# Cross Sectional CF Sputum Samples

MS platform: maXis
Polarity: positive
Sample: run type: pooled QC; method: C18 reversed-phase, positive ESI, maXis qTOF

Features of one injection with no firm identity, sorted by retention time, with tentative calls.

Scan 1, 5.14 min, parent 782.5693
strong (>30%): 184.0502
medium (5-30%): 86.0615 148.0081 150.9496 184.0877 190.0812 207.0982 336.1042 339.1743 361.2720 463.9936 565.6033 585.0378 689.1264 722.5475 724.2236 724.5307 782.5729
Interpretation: Best ion formula, uncertain: C44H81NO8P+. Likely class: Glycerophospholipids.
Fragment ions: 782.5729: C44H81NO8P+ precursor | 724.5307: C41H75NO7P+ loss of C3H6O | 722.5475: C42H77NO6P+ loss of C2H4O2 | 361.2720: C23H37O3+

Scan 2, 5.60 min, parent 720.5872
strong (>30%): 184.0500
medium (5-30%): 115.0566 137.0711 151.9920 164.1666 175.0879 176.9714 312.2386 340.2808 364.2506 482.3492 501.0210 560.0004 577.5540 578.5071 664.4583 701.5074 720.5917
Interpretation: Best ion formula, uncertain: C40H83NO7P+. Likely class: Glycerophospholipids.
Fragment ions: 720.5917: C40H83NO7P+ precursor | 577.5540: C38H73O3+ | 364.2506: C21H34NO4+

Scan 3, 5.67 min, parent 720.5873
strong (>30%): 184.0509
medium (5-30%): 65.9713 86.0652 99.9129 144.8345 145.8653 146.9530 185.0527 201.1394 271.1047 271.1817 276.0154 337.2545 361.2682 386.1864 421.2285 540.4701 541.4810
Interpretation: Tentatively the lipid PC O-32:0 (C40H82NO7P, [M+H]+).
Fragment ions: 337.2545: C24H33O+

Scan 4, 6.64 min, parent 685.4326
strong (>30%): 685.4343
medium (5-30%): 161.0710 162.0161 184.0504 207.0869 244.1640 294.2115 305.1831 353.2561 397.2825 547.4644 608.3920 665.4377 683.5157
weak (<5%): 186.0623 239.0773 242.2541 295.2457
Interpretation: The ion is C42H63NaO4P+. Another ion of the same compound would help confirm this.

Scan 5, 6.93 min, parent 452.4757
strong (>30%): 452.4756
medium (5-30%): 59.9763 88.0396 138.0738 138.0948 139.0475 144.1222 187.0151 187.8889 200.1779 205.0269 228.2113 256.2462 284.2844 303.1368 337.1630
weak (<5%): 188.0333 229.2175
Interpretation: Unknown.

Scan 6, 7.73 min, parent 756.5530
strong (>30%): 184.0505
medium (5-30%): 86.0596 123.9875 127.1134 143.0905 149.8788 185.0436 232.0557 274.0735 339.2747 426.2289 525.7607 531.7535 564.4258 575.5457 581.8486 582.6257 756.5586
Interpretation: Tentatively the lipid PA 39:4 (C42H75O8P, [M+NH4]+).
